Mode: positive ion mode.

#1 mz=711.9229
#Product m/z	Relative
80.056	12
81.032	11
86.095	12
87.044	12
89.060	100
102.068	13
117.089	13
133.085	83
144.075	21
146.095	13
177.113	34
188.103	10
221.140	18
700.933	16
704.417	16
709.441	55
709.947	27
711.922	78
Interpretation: Low-mass fragments fit 89.060 C4H9O2+, 87.044 C4H7O2+. Possible markers: 89.060 (polyethylene glycol unit). Formula: undetermined. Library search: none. Retention 225 s.

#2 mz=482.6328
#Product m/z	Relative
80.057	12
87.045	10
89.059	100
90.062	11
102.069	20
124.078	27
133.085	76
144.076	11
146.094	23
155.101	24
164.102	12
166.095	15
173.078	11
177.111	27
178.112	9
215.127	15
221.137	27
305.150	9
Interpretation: Low-mass fragments fit 144.076 C5H10N3O2+, 89.059 C4H9O2+. Possible markers: 89.059 (polyethylene glycol unit). Formula: undetermined. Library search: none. Retention 226 s.

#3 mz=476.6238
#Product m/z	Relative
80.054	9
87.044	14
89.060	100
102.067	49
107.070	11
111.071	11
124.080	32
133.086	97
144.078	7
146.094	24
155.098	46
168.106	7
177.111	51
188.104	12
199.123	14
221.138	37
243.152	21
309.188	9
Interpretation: Low-mass fragments fit 107.070 C4H11O3+, 89.060 C4H9O2+, 87.044 C4H7O2+. Possible markers: 89.060 (polyethylene glycol unit). Formula: undetermined. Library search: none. Retention 226 s.

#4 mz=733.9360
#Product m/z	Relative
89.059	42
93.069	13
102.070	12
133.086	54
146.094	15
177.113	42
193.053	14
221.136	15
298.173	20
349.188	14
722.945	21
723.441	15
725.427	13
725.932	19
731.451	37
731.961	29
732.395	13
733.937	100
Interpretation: Low-mass fragments fit 93.069 C7H9+, 89.059 C4H9O2+. Possible markers: 89.059 (polyethylene glycol unit). Formula: undetermined. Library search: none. Retention 226 s.

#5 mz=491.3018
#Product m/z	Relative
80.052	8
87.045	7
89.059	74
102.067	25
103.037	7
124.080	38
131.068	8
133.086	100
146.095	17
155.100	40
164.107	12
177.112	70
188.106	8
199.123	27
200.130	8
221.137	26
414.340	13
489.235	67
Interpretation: Ion formula probably C28H43O7+. Another ion of the same compound would help confirm this. Confidence 0.63. Retention 227 s.
Peaks: 87.045 = C4H7O2+

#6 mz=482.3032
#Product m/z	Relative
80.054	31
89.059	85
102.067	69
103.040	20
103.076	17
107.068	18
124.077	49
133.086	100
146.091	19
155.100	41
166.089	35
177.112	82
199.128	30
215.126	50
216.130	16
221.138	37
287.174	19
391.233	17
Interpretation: Low-mass fragments fit 146.091 C5H12N3O2+, 103.076 C5H11O2+, 103.040 C4H7O3+, 89.059 C4H9O2+. Possible markers: 89.059 (polyethylene glycol unit). Formula: undetermined. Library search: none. Retention 227 s.

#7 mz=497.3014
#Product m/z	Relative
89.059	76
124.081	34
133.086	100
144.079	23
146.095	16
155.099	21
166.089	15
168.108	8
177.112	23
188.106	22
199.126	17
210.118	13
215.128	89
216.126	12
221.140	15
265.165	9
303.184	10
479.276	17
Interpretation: Low-mass fragments fit 89.059 C4H9O2+. Possible markers: 89.059 (polyethylene glycol unit). Formula: undetermined. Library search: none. Retention 228 s.

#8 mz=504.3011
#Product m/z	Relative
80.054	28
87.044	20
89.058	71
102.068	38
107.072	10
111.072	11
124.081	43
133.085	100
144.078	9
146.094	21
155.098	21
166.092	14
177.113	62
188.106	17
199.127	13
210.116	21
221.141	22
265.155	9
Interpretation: Ion formula probably C21H46NO12+. This scan alone may not settle the call. Confidence 0.80. Retention 228 s.
Peaks: 221.141 = C13H19NO2+• | 188.106 = C12H14NO+ | 177.113 = C8H17O4+ | 133.085 = C6H13O3+ | 87.044 = C4H7O2+

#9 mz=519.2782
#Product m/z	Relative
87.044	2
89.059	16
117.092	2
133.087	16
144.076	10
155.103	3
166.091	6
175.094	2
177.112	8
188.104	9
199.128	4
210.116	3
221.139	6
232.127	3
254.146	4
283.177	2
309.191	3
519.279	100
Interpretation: Ion formula probably C25H43O11+. This scan alone may not settle the call. Confidence 0.89. Retention 228 s.
Ranked candidates for C25H42O11 [M+H]+: O=Cc1ccc(OCCOCCOCCOCCOCCOCCOCCOCCOCCO)cc1: 0.17 | none of these: 0.83
Peaks: 519.279 = C25H43O11+ precursor | 309.191 = C14H29O7+ | 221.139 = C10H21O5+ | 177.112 = C8H17O4+ | 133.087 = C6H13O3+ | 89.059 = C4H9O2+ | 87.044 = C4H7O2+

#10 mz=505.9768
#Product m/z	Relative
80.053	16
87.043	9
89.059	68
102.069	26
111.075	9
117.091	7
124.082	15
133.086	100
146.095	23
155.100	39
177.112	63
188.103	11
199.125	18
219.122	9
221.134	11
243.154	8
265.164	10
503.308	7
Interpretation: Low-mass fragments fit 133.086 C6H13O3+, 89.059 C4H9O2+, 87.043 C4H7O2+. Possible markers: 133.086 (polyethylene glycol unit), 89.059 (polyethylene glycol unit). Formula: undetermined. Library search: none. Retention 229 s.

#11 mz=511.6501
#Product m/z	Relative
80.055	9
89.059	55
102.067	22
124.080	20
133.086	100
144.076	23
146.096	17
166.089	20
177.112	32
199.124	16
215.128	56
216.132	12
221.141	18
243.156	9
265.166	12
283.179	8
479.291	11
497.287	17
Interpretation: Low-mass fragments fit 146.096 C10H12N+, 133.086 C6H13O3+, 89.059 C4H9O2+. Possible markers: 133.086 (polyethylene glycol unit), 89.059 (polyethylene glycol unit). Formula: undetermined. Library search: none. Retention 229 s.

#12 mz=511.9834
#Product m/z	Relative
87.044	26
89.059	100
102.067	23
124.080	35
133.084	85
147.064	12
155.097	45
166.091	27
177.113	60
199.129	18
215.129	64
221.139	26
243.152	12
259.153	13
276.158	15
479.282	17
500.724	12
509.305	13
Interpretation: Low-mass fragments fit 89.059 C4H9O2+, 87.044 C4H7O2+. Possible markers: 89.059 (polyethylene glycol unit). Formula: undetermined. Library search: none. Retention 229 s.

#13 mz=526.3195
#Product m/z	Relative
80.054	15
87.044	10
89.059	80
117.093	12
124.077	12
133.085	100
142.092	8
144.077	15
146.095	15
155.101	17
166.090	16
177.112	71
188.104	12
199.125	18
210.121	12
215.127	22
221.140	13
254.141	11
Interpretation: Low-mass fragments fit 89.059 C4H9O2+, 87.044 C4H7O2+. Possible markers: 89.059 (polyethylene glycol unit). Formula: undetermined. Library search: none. Retention 230 s.

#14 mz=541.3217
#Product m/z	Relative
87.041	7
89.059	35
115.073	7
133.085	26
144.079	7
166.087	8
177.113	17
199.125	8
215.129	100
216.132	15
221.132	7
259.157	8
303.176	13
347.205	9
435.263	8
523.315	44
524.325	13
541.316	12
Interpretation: Composition C25H49O12+; not identified further. This scan alone may not settle the call. Retention 230 s.

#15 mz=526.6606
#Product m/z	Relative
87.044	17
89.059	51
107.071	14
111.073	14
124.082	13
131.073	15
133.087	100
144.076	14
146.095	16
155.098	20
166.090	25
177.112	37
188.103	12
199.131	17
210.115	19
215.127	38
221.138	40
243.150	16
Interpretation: Low-mass fragments fit 144.076 C5H10N3O2+, 107.071 C4H11O3+, 89.059 C4H9O2+, 87.044 C4H7O2+. Possible markers: 89.059 (polyethylene glycol unit). Formula: undetermined. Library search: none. Retention 230 s.

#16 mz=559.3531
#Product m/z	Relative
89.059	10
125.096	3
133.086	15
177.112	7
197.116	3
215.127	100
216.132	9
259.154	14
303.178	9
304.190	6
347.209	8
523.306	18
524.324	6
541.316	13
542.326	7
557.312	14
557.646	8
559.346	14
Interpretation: Low-mass fragments fit 133.086 C6H13O3+, 89.059 C4H9O2+. Possible markers: 133.086 (polyethylene glycol unit). Formula: undetermined. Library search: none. Retention 231 s.

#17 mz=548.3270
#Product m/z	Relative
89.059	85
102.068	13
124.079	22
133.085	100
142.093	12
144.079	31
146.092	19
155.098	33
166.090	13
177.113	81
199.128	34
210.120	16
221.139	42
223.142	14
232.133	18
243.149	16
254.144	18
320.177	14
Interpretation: Low-mass fragments fit 146.092 C5H12N3O2+, 89.059 C4H9O2+. Possible markers: 89.059 (polyethylene glycol unit). Formula: undetermined. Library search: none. Retention 231 s.

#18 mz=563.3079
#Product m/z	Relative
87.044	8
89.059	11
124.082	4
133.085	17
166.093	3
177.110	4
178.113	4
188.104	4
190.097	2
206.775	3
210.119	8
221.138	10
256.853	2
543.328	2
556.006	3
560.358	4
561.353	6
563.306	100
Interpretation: Low-mass fragments fit 89.059 C4H9O2+, 87.044 C4H7O2+. Possible markers: 89.059 (polyethylene glycol unit). Formula: undetermined. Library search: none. Retention 232 s.

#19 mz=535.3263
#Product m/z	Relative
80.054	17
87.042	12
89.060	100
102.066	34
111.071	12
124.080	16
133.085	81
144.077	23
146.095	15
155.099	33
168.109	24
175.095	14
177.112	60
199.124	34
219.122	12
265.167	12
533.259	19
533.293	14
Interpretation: Ion formula probably C30H47O8+. This scan alone may not settle the call. Confidence 0.76. Retention 232 s.
Peaks: 219.122 = C10H19O5+

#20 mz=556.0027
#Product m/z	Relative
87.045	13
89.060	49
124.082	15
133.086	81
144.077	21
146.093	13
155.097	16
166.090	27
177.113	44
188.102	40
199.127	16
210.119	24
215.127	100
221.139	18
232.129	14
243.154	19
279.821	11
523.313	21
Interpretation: Low-mass fragments fit 133.086 C6H13O3+, 89.060 C4H9O2+. Possible markers: 133.086 (polyethylene glycol unit), 89.060 (polyethylene glycol unit). Formula: undetermined. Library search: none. Retention 232 s.

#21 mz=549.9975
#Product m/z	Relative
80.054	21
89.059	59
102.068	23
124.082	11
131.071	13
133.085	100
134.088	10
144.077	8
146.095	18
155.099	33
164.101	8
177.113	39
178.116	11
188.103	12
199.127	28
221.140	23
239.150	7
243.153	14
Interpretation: Low-mass fragments fit 146.095 C10H12N+, 89.059 C4H9O2+. Possible markers: 89.059 (polyethylene glycol unit). Formula: undetermined. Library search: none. Retention 232 s.

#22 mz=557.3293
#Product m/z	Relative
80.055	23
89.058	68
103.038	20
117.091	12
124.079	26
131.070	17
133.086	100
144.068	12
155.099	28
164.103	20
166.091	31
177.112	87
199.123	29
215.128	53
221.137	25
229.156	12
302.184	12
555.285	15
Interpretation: Low-mass fragments fit 117.091 C6H13O2+, 103.038 C4H7O3+. Formula: undetermined. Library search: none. Retention 233 s.

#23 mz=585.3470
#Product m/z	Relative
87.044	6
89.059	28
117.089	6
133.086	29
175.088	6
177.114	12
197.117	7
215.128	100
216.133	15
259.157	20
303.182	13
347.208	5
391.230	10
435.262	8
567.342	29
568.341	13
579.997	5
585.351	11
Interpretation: C27H53O13+; most likely C27H52O13 as [M+H]+. No structure assigned. This scan alone may not settle the call. Confidence 0.73. Retention 234 s.
Ranked candidates for C27H52O13 [M+H]+: O=C(O)CCCCCCCC(=O)OCCOCCOCCOCCOCCOCCOCCOCCOCCO (in silico): 0.07 | C#CCOCCOCCOCCOCCOCCOCCOCCOCCOCCOCCOCCOCCO: 0.05 | none of these: 0.88
Peaks: 585.351 = C27H53O13+ precursor | 391.230 = C19H35O8+ | 347.208 = C17H31O7+ | 215.128 = C11H19O4+ | 197.117 = C11H17O3+ | 133.086 = C6H13O3+ | 89.059 = C4H9O2+ | 87.044 = C4H7O2+

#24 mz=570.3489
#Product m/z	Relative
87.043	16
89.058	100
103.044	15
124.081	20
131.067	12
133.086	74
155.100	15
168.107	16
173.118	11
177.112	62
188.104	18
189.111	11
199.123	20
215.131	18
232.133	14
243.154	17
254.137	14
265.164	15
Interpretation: Low-mass fragments fit 133.086 C6H13O3+, 87.043 C4H7O2+. Possible markers: 133.086 (polyethylene glycol unit). Formula: undetermined. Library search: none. Retention 234 s.

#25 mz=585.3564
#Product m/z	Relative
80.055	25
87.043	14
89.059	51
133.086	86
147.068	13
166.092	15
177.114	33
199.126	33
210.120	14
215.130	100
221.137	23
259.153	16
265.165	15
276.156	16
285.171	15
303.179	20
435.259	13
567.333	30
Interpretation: Low-mass fragments fit 133.086 C6H13O3+, 89.059 C4H9O2+. Possible markers: 133.086 (polyethylene glycol unit), 89.059 (polyethylene glycol unit). Formula: undetermined. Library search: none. Retention 235 s.

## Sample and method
Organism: Homo sapiens
Instrument: maXis impact HD
This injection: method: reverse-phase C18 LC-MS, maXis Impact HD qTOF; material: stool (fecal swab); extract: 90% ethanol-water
Study: American Gut Phase 1 - Metabolomics
MassIVE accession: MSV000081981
